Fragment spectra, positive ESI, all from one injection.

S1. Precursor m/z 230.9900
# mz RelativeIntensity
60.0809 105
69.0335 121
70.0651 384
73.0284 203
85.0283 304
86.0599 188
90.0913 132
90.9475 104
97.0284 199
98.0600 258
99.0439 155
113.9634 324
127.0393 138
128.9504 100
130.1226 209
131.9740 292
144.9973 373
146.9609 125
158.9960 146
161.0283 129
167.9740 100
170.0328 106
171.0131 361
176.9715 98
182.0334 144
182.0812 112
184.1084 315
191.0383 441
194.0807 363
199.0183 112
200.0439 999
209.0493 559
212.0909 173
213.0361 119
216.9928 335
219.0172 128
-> Fragments with one fitting formula: 73.0284 C3H5O2+. Retention 0.4 min.

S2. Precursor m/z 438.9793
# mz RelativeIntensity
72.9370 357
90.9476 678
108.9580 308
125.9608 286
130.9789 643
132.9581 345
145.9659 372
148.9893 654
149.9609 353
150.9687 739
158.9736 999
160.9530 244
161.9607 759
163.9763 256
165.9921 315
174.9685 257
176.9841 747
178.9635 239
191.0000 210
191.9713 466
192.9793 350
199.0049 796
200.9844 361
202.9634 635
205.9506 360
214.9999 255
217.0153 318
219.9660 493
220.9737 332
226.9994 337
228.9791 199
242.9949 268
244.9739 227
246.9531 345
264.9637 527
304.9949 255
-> Likely inorganic or metal-containing ion. Retention 0.4 min.

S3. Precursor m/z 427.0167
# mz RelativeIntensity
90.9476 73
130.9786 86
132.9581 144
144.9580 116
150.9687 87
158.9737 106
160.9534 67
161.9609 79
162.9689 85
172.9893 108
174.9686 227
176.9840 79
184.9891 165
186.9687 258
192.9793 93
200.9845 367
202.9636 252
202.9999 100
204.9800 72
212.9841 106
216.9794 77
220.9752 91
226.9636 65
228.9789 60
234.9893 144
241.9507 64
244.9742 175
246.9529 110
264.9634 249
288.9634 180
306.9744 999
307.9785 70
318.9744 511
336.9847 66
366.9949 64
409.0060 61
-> Likely inorganic or metal-containing ion. Retention 0.4 min.

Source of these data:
Source given for the study: built environment
Instrument: Q Exactive
Study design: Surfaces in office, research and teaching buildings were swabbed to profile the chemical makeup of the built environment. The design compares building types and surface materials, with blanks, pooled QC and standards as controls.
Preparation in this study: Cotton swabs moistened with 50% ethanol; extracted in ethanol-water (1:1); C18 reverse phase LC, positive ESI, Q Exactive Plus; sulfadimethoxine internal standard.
Surface location: water_fountain
Setting: research building
Method: C18 positive ESI Q Exactive Plus
Extract: 50% ethanol
Material: metal surface swab
Project: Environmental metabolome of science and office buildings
